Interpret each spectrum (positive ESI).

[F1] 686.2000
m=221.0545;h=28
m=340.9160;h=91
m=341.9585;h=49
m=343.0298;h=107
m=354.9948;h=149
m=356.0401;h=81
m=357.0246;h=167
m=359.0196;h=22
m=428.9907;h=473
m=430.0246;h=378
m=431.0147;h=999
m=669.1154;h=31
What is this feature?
Likely siloxane background ion. A better scan would help confirm this. (p = 0.93). RT 21.8 min.

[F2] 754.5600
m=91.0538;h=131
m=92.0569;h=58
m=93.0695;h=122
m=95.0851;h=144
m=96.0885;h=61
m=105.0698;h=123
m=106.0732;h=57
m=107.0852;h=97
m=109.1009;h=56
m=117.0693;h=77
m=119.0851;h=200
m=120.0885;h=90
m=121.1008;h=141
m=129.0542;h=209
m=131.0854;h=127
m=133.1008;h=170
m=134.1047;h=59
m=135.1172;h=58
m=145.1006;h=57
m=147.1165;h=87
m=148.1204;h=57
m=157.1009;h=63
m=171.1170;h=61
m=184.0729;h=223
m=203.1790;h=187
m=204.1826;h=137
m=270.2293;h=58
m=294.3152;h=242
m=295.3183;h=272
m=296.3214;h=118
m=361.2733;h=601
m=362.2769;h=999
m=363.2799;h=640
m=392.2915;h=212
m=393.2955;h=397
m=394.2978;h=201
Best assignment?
Small ions: 171.1170 C13H15+, 157.1009 C12H13+, 147.1165 C11H15+, 145.1006 C11H13+, 135.1172 C10H15+, 133.1008 C10H13+, 131.0854 C10H11+, 121.1008 C9H13+, 119.0851 C9H11+, 117.0693 C9H9+, 109.1009 C8H13+, 107.0852 C8H11+, 105.0698 C8H9+, 95.0851 C7H11+, 93.0695 C7H9+, 91.0538 C7H7+. RT 21.8 min.

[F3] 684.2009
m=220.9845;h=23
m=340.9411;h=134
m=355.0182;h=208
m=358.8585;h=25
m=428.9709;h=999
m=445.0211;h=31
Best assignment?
Likely siloxane background ion. A better scan would help confirm this. (p = 0.93). RT 21.9 min.

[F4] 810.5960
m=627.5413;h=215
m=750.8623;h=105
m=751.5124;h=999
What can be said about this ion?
Ion formula probably C44H86NNaO8P+. RT 22.0 min.

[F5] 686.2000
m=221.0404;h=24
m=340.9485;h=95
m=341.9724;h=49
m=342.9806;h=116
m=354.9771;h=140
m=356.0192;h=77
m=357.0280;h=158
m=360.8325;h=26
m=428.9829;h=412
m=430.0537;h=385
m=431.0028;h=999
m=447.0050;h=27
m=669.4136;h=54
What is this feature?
Likely siloxane background ion. A better scan would help confirm this. (p = 0.93). RT 22.0 min.

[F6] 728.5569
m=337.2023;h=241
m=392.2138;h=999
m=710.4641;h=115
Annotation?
Ion formula probably C41H79NO7P+. A better scan would help confirm this. RT 22.1 min.

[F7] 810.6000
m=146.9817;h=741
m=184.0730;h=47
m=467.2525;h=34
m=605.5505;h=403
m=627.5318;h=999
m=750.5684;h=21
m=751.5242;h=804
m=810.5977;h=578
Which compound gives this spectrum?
Ion formula probably C44H86NNaO8P+. A better scan would help confirm this. (p = 0.71). RT 22.1 min.
Annotated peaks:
146.9817 C2H5NaO4P+
605.5505 C39H73O4+
751.5242 C41H77NaO8P+
810.5977 C44H86NNaO8P+ (precursor)

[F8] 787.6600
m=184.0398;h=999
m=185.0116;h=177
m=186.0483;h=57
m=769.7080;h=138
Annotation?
Ion formula probably C45H90N2O6P+. The selected precursor is its M+2 isotope peak. (p = 0.55). RT 22.2 min.

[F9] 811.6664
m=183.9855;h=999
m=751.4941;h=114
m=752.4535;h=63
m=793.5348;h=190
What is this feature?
The ion is C47H92N2O6P+. A better scan would help confirm this. Much of the strong signal is not assigned to this ion. RT 22.4 min.

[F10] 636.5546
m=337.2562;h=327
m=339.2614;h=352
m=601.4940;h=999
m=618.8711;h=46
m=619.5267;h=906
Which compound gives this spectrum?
Ion formula probably C39H74NO5+. A better scan would help confirm this. Much of the strong signal is not assigned to this ion. RT 22.4 min.

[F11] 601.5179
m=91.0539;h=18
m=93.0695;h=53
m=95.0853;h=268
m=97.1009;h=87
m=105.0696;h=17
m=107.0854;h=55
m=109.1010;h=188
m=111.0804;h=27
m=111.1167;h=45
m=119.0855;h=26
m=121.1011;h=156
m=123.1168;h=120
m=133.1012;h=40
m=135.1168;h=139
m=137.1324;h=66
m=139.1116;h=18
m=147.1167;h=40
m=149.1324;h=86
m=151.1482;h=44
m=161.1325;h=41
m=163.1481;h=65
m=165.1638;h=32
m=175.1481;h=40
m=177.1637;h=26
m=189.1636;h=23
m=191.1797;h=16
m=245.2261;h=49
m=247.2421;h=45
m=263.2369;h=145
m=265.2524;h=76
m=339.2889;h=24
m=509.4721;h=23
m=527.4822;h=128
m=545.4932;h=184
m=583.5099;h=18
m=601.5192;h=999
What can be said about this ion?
Ion formula probably C39H69O4+. (p = 0.85). RT 22.4 min.
Annotated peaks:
91.0539 C7H7+
93.0695 C7H9+
95.0853 C7H11+
97.1009 C7H13+
105.0696 C8H9+
107.0854 C8H11+
109.1010 C8H13+
111.0804 C7H11O+
111.1167 C8H15+
119.0855 C9H11+
121.1011 C9H13+
123.1168 C9H15+
133.1012 C10H13+
135.1168 C10H15+
137.1324 C10H17+
139.1116 C9H15O+
147.1167 C11H15+
149.1324 C11H17+
151.1482 C11H19+
161.1325 C12H17+
163.1481 C12H19+
165.1638 C12H21+
175.1481 C13H19+
177.1637 C13H21+
189.1636 C14H21+
191.1797 C14H23+
245.2261 C18H29+
247.2421 C18H31+
263.2369 C18H31O+
265.2524 C18H33O+
339.2889 C21H39O3+
509.4721 C36H61O+
527.4822 C36H63O2+
545.4932 C36H65O3+
583.5099 C39H67O3+
601.5192 C39H69O4+ (precursor)

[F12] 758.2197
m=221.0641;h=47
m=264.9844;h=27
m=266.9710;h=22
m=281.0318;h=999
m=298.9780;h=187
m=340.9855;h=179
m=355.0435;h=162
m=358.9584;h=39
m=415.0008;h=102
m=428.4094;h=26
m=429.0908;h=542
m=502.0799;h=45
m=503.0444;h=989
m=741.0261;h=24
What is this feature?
Likely siloxane background ion. A better scan would help confirm this. (p = 0.93). RT 22.6 min.

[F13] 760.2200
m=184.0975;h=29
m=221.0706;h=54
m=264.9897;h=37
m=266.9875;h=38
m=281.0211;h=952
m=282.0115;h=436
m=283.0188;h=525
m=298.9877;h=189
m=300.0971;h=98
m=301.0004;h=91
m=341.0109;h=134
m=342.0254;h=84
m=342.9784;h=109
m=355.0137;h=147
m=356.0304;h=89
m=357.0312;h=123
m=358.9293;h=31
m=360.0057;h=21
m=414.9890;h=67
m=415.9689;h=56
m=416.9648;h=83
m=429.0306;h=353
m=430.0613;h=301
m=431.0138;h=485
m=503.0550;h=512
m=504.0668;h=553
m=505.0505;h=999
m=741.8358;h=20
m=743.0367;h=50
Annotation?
Likely siloxane background ion. A better scan would help confirm this. (p = 0.93). RT 22.6 min.

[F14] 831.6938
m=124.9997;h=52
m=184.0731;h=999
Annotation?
Likely formula C47H95N2O7P ([M+H]+, ion C47H96N2O7P+). (p = 0.82). RT 22.6 min.
Annotated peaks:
124.9997 C2H6O4P+
184.0731 C5H15NO4P+

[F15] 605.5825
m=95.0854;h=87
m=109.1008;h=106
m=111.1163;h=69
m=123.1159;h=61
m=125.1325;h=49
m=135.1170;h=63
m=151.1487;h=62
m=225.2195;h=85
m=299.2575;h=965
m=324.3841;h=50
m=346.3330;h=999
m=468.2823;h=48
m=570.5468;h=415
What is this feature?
Likely inorganic or metal-containing ion. A better scan would help confirm this. (p = 0.78). RT 22.6 min.

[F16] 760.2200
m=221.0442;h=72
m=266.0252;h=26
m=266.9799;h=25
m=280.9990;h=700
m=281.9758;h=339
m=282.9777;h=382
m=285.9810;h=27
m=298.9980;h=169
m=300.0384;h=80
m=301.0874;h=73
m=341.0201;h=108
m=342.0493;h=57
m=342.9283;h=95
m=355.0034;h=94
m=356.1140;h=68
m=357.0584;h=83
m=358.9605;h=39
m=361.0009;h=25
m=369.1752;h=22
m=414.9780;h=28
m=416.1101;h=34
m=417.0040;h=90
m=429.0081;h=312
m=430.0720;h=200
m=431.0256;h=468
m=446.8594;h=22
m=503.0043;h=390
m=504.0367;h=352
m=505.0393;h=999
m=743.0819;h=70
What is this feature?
Likely siloxane background ion. A better scan would help confirm this. (p = 0.93). RT 22.7 min.

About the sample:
Organism: Homo sapiens
MS platform: LTQ Velos ETD
Run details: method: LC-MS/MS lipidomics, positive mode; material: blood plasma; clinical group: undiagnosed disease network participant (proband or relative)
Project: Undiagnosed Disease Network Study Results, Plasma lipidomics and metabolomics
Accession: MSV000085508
